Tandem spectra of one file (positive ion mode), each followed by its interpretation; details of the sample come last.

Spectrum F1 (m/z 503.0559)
major, 15-50%: 331.2077,411.1108
dominant, above 50% of base peak: 119.0204 [C4H4N2NaO+],333.1226,345.1192 [C19H18N2NaO3+]
Call: C20H20N2NaO8S2+; most likely C20H20N2O8S2 as [M+Na]+. No structure assigned. Class: Phenols. Another ion of the same compound would help confirm this. Confidence 0.89. Elutes at 300 s.

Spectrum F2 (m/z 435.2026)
minor, 4-15%: 275.0920 [C15H15O5+]
major, 15-50%: 125.0950 [C8H13O+],139.0380 [C7H7O3+],205.0855 [C12H13O3+],219.0650 [C12H11O4+],293.1015 [C15H17O6+],313.1086,417.1899 [C23H29O7+ loss of H2O]
dominant, above 50% of base peak: 315.1225 [C18H19O5+],435.2013 [precursor]
Call: Tentatively Asteltoxin B, CCC1OC2OC(C3OC3C=CC=Cc3oc(=O)cc(OC)c3C)C(O)C2(C)C1(C)O or a related isomer (C23H30O8, [M+H]+). Confidence 0.50. Elutes at 296 s.
Possible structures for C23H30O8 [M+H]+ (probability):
- Asteltoxin B, CCC1OC2OC(C3OC3C=CC=Cc3oc(=O)cc(OC)c3C)C(O)C2(C)C1(C)O (19%)
- CCC1OC2OC3C(O)C(C=CC=Cc4oc(=O)cc(OC)c4C)OC3C2(C)C1(C)O (14%)
- CCC1OC2(C)C(O)C(C3OC3C=CC=Cc3oc(=O)cc(OC)c3C)OC1(C)C2O (in silico) (3%)
- none of these (64%)

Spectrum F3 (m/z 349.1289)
major, 15-50%: 53.0384 [C4H5+],87.0064 [C3H3O3+],107.0484 [C7H7O+],129.0681,143.0844 [C11H11+],147.0800 [C10H11O+],149.0595 [C9H9O2+],167.0687 [C9H11O3+]
dominant, above 50% of base peak: 79.0536 [C6H7+],83.0485 [C5H7O+]
Call: Ion formula probably C18H21O7+. Confidence 0.53. Elutes at 290 s.

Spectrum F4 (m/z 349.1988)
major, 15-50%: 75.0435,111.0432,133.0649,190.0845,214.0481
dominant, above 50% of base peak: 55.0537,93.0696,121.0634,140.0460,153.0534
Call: Low-mass fragments fit 93.0696 C7H9+, 75.0435 C3H7O2+, 55.0537 C4H7+. Elutes at 282 s.

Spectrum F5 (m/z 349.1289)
major, 15-50%: 43.0170 [C2H3O+],141.0537 [C7H9O3+],153.0533 [C8H9O3+],153.0691 [C12H9+],219.1018 [C13H15O3+]
dominant, above 50% of base peak: 95.0482 [C6H7O+],125.0223 [C6H5O3+],139.0388 [C7H7O3+],261.1117 [C15H17O4+ loss of C3H4O3],349.1265 [precursor]
Call: Ion formula probably C18H21O7+. Confidence 0.55. Elutes at 292 s.

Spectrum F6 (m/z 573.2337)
minor, 4-15%: 414.1245,519.2015,573.2303 [precursor]
major, 15-50%: 125.0964 [C8H13O+],555.2214 [C32H29F2N4O3+ loss of H2O]
dominant, above 50% of base peak: 413.1237 [C23H17N4O4+]
Call: Likely Cc1c(-c2c(F)cc(C(N)=O)c3[nH]c4c(c23)CCC(C(C)(C)O)C4)cccc1-n1c(=O)c2cccc(F)c2n(C)c1=O (C32H30F2N4O4, [M+H]+). Confidence 0.83. Elutes at 291 s.
Possible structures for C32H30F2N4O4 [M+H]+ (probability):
- Cc1c(-c2c(F)cc(C(N)=O)c3[nH]c4c(c23)CCC(C(C)(C)O)C4)cccc1-n1c(=O)c2cccc(F)c2n(C)c1=O (83%)
- none of these (17%)

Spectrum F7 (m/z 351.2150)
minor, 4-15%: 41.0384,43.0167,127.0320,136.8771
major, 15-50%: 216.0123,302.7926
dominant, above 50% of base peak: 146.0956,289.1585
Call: Low-mass fragments fit 146.0956 C10H12N+, 43.0167 C2H3O+, 41.0384 C3H5+. Elutes at 284 s.

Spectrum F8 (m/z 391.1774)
major, 15-50%: 69.0324 [C4H5O+],71.0493 [C4H7O+],109.0623,131.0848 [C10H11+],147.0423 [C9H7O2+],186.2206,194.0769,199.1306 [C11H19O3+]
dominant, above 50% of base peak: 125.0229 [C6H5O3+],193.0724
Call: Ion formula probably C21H27O7+. Confidence 0.55. Elutes at 282 s.

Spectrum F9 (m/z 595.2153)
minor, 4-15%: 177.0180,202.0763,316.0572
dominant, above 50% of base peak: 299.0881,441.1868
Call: Ranked ion formulas (unconfirmed): C27H35N2O13+ (score 0.09, explains 89%). Elutes at 285 s.

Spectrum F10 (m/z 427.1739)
major, 15-50%: 105.0688 [C8H9+],162.0280 [C7H7NaO3+•],204.0416 [C11H8O4+•],270.0869,271.0919 [C14H16NaO4+],281.0774 [C15H14NaO4+],427.1745 [precursor]
dominant, above 50% of base peak: 225.0521,285.0729,299.0892
Call: C22H28NaO7+; most likely C22H28O7 as [M+Na]+. No structure assigned. This scan alone may not settle the call. Confidence 0.84. Elutes at 308 s.
Possible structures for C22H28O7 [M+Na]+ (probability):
- Asteltoxin C, COc1cc(=O)oc(C=CC=CC=CC2OC3OC(C)C(C)(O)C3(C)C2O)c1C (36%)
- none of these (64%)

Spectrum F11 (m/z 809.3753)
minor, 4-15%: 111.0796 [C7H11O+],217.0856 [C13H13O3+],231.1016 [C14H15O3+],245.0821,277.1057 [C15H17O5+],299.1293,317.1382 [C18H21O5+],405.1417
major, 15-50%: 259.0965 [C15H15O4+]
dominant, above 50% of base peak: 405.1909 [C22H29O7+]
Call: Ion formula probably C44H57O14+. Confidence 0.69. Elutes at 305 s.

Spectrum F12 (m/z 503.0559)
major, 15-50%: 147.0053 [C6H4NaO3+],186.2210,313.0813,313.2798,391.1978
dominant, above 50% of base peak: 59.0486 [C3H7O+],106.0638 [C7H8N+],273.0530,311.1647,503.0516 [precursor]
Call: Ion formula probably C20H20N2NaO8S2+. Another ion of the same compound would help confirm this. Confidence 0.68. Elutes at 300 s.

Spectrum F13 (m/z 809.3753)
minor, 4-15%: 111.0796 [C7H11O+],139.0381 [C7H7O3+],217.0866 [C13H13O3+],277.1062 [C15H17O5+],299.1274 [C18H19O4+],317.1378 [C18H21O5+]
major, 15-50%: 231.1018 [C14H15O3+],259.0966 [C15H15O4+]
dominant, above 50% of base peak: 405.1910 [C22H29O7+]
Call: Ion formula probably C44H57O14+. Confidence 0.69. Elutes at 302 s.

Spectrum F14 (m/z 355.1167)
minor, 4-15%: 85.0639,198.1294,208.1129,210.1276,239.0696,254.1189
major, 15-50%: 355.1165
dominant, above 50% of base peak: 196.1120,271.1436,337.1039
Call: The ion is C18H20NaO6+. Another ion of the same compound would help confirm this. Elutes at 317 s.

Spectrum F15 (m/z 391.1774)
major, 15-50%: 69.0326 [C4H5O+],79.0537 [C6H7+],111.0792 [C7H11O+],117.0698 [C9H9+],127.0534 [C10H7+],129.0700 [C10H9+],137.0593 [C8H9O2+],193.0705 [C7H13O6+],197.0947 [C14H13O+]
dominant, above 50% of base peak: 125.0229 [C6H5O3+]
Call: C21H27O7+; most likely C21H26O7 as [M+H]+. No structure assigned. This scan alone may not settle the call. Confidence 0.81. Elutes at 280 s.
Possible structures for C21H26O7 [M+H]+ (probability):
- Cc1c(O)cc(=O)oc1C=CC=CC=CC1OC2OC(C)C(C)(O)C2(C)C1O (in silico) (10%)
- none of these (90%)

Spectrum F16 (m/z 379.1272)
minor, 4-15%: 57.0327 [C3H5O+],105.0708,143.0847 [C11H11+],169.0628 [C10H10NaO+],169.1000 [C13H13+],183.0954,267.1116 [C16H15N2O2+],342.7712
dominant, above 50% of base peak: 277.0955,295.1065 [C17H15N2O3+ loss of C2H5NaO2]
Call: C19H20N2NaO5+; most likely C19H20N2O5 as [M+Na]+. No structure assigned. Another ion of the same compound would help confirm this. Confidence 0.71. Elutes at 284 s.

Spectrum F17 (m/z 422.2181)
major, 15-50%: 43.0173 [C2H3O+],117.0699 [C9H9+],135.0800 [C9H11O+],139.0371,171.0811,177.0548 [C10H9O3+],231.1013 [C14H15O3+]
dominant, above 50% of base peak: 83.0485 [C5H7O+],143.0853 [C11H11+],191.0707 [C11H11O3+]
Call: [M+NH4]+ of C22H28O7; probably Asteltoxin C, COc1cc(=O)oc(C=CC=CC=CC2OC3OC(C)C(C)(O)C3(C)C2O)c1C or a near isomer. Confidence 0.77. Elutes at 311 s.
Possible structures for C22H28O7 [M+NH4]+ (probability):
- Asteltoxin C, COc1cc(=O)oc(C=CC=CC=CC2OC3OC(C)C(C)(O)C3(C)C2O)c1C (46%)
- COc1cc(C=CC=CC=CC2(C)OC3(C)C(C)OC(C)(C2O)C3O)oc(=O)c1 (10%)
- COc1cc(=O)oc(C=CC=CC=CC2OC3(C)C(C)OC(C)(C2O)C3O)c1C (4%)
- none of these (40%)

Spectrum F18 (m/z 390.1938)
minor, 4-15%: 162.0280 [C7H4N3O2+],163.0606 [C7H7N4O+],191.0568 [C8H7N4O2+]
major, 15-50%: 69.0695 [C5H9+ (*C(C)(C)C=C)],106.0388 [C5H4N3+],108.0548 [C5H6N3+],130.0653 [C9H8N+],192.0639 [C8H8N4O2+•],198.1287
dominant, above 50% of base peak: 193.0716 [C8H9N4O2+]
Call: Likely Roquefortine C, C=CC(C)(C)C12CC3C(O)=NC(=Cc4cnc[nH]4)C(=O)N3C1Nc1ccccc12 (C22H23N5O2, [M+H]+). Class: Indoles and derivatives. Confidence 0.76. Elutes at 299 s.
Possible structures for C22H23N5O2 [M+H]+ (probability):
- Roquefortine C, C=CC(C)(C)C12CC3C(O)=NC(=Cc4cnc[nH]4)C(=O)N3C1Nc1ccccc12 (76%)
- C=CC(C)C12c3ccccc3NC1N1C(=O)C(=Cc3cnc[nH]3)NC(=O)C1C2C (3%)
- CC(C)=CCn1cc(CC2NC(=O)C(=Cc3cnc[nH]3)NC2=O)c2ccccc21 (3%)
- none of these (18%)

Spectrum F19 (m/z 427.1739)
minor, 4-15%: 162.0279 [C7H7NaO3+•],198.9859,199.0818 [C6H15O7+],205.0415,299.1851,339.1229 [C20H19O5+ loss of C2H9NaO2],427.1715 [precursor]
major, 15-50%: 239.0678
dominant, above 50% of base peak: 299.0881
Call: Tentatively Asteltoxin C, COc1cc(=O)oc(C=CC=CC=CC2OC3OC(C)C(C)(O)C3(C)C2O)c1C or a related isomer (C22H28O7, [M+Na]+). Class: Furofurans. Confidence 0.57. Elutes at 300 s.
Possible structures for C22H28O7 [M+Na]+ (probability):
- Asteltoxin C, COc1cc(=O)oc(C=CC=CC=CC2OC3OC(C)C(C)(O)C3(C)C2O)c1C (33%)
- none of these (67%)

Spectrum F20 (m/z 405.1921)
minor, 4-15%: 231.1010 [C14H15O3+],269.1157 [C17H17O3+],277.1060 [C15H17O5+],285.1147,317.1372 [C18H21O5+ loss of C4H8O2],351.1568 [C22H23O4+ loss of 3 H2O],369.1654
major, 15-50%: 259.0965 [C15H15O4+],299.1283 [C18H19O4+]
dominant, above 50% of base peak: 405.1906 [precursor]
Call: Tentatively Asteltoxin C, COc1cc(=O)oc(C=CC=CC=CC2OC3OC(C)C(C)(O)C3(C)C2O)c1C or a related isomer (C22H28O7, [M+H]+). Class: Furofurans. Confidence 0.64. Elutes at 315 s.
Possible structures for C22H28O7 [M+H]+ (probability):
- Asteltoxin C, COc1cc(=O)oc(C=CC=CC=CC2OC3OC(C)C(C)(O)C3(C)C2O)c1C (25%)
- none of these (75%)

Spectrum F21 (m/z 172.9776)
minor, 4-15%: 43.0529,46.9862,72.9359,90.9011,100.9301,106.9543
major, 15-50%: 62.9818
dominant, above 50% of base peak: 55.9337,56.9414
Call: Reads as inorganic or metal-containing ion. Confidence 0.80. Elutes at 288 s.

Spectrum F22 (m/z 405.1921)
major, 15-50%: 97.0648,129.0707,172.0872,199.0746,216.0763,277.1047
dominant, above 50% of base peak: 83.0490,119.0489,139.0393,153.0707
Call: Low-mass fragments fit 139.0393 C7H7O3+. Elutes at 315 s.

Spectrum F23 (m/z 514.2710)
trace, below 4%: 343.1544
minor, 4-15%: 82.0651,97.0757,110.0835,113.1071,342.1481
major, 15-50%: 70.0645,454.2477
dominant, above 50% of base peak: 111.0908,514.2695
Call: Mass differences fit C2H4O2 to 454.2477. Low-mass fragments fit 113.1071 C6H13N2+, 111.0908 C6H11N2+, 97.0757 C5H9N2+, 82.0651 C5H8N+, 70.0645 C4H8N+. Elutes at 305 s.

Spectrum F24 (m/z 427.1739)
minor, 4-15%: 168.0226,176.0436 [C8H9NaO3+•],240.0762,271.0953 [C16H15O4+],289.9302
major, 15-50%: 162.0284 [C7H7NaO3+•],241.0809 [C13H14NaO3+],427.1710 [precursor]
dominant, above 50% of base peak: 239.0675 [C13H12NaO3+],299.0885
Call: Likely Asteltoxin C, COc1cc(=O)oc(C=CC=CC=CC2OC3OC(C)C(C)(O)C3(C)C2O)c1C (C22H28O7, [M+Na]+). Confidence 0.79. Elutes at 302 s.
Possible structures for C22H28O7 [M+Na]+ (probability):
- Asteltoxin C, COc1cc(=O)oc(C=CC=CC=CC2OC3OC(C)C(C)(O)C3(C)C2O)c1C (79%)
- none of these (21%)

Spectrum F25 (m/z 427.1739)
minor, 4-15%: 71.0682,150.0290,198.1267,203.0734,239.0637,250.0564
major, 15-50%: 148.0122 [C6H5NaO3+•],162.0287 [C7H7NaO3+•],285.0739
dominant, above 50% of base peak: 299.0883
Call: [M+Na]+ of C22H28O7; probably Asteltoxin C, COc1cc(=O)oc(C=CC=CC=CC2OC3OC(C)C(C)(O)C3(C)C2O)c1C or a near isomer. Confidence 0.71. Elutes at 307 s.
Possible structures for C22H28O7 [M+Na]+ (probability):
- Asteltoxin C, COc1cc(=O)oc(C=CC=CC=CC2OC3OC(C)C(C)(O)C3(C)C2O)c1C (46%)
- none of these (54%)

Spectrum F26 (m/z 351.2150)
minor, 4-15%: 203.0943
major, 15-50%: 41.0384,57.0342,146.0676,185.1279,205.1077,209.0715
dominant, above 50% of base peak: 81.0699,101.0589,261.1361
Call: Low-mass fragments fit 81.0699 C6H9+, 57.0342 C3H5O+, 41.0384 C3H5+. Ranked ion formulas (unconfirmed): C15H31N2O7+ (score 0.10, explains 86%). Elutes at 293 s.

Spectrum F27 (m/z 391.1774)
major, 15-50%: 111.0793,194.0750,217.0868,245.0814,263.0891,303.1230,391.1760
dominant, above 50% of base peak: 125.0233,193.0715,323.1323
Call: C21H27O7+; most likely C21H26O7 as [M+H]+. No structure assigned. Elutes at 281 s.

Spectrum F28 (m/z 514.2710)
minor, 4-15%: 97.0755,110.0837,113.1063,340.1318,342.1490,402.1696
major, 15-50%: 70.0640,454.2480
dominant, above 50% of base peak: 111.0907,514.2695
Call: Mass differences fit C2H4O2 to 454.2480. Low-mass fragments fit 113.1063 C6H13N2+, 111.0907 C6H11N2+, 97.0755 C5H9N2+, 70.0640 C4H8N+. Elutes at 303 s.

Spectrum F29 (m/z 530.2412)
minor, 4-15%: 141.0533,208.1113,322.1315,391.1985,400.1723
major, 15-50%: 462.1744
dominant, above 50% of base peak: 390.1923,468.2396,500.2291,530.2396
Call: Mass differences fit CH2O to 500.2291, C5H8 to 462.1744. Ranked ion formulas (unconfirmed): C25H40NO9S+ (score 0.27, explains 95%). Elutes at 308 s.

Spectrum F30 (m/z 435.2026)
major, 15-50%: 57.0693 [C4H9+],85.0644 [C5H9O+],107.0482 [C7H7O+],123.0805 [C8H11O+],125.0939,175.0750 [C11H11O2+]
dominant, above 50% of base peak: 83.0484 [C5H7O+],139.0382 [C7H7O3+],186.2210,191.0691 [C11H11O3+]
Call: Ion formula probably C23H31O8+. Confidence 0.55. Elutes at 298 s.

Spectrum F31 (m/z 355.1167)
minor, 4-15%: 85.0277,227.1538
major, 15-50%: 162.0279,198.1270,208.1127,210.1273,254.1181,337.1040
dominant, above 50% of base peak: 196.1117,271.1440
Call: The ion is C18H20NaO6+. Another ion of the same compound would help confirm this. Some main peaks are unassigned, so the spectrum may be mixed. Elutes at 317 s.

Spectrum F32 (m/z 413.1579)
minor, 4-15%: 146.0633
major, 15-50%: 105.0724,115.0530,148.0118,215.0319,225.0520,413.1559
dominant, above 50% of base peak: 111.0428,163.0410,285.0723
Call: Ranked ion formulas (unconfirmed): C19H29N2O4S2+ (score 0.18, explains 97%). Elutes at 284 s.

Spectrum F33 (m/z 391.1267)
major, 15-50%: 69.0432,81.0449 [C4H5N2+],85.0389 [C3H5N2O+],108.0551,130.0656 [C9H8N+],163.0327 [C2H8N2NaO5+],163.0605 [C6H11O5+],192.0638
dominant, above 50% of base peak: 193.0722 [C11H10N2Na+],194.0756
Call: Ion formula probably C20H20N2NaO5+. Another ion of the same compound would help confirm this. Confidence 0.72. Elutes at 292 s.

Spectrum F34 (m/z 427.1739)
minor, 4-15%: 105.0687 [C8H9+],167.0603
major, 15-50%: 150.0282,162.0285 [C7H7NaO3+•],163.0726 [C8H12NaO2+],176.0431 [C8H9NaO3+•],201.0101,239.0660 [C13H12NaO3+],273.0367
dominant, above 50% of base peak: 299.0898
Call: Likely Asteltoxin C, COc1cc(=O)oc(C=CC=CC=CC2OC3OC(C)C(C)(O)C3(C)C2O)c1C (C22H28O7, [M+Na]+). Class: Furofurans. Confidence 0.75. Elutes at 318 s.
Possible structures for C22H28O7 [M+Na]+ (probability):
- Asteltoxin C, COc1cc(=O)oc(C=CC=CC=CC2OC3OC(C)C(C)(O)C3(C)C2O)c1C (75%)
- none of these (25%)

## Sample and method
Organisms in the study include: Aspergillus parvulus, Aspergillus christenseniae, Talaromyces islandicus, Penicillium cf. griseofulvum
Instrument: 6545 Q-TOF LC/MS
Project: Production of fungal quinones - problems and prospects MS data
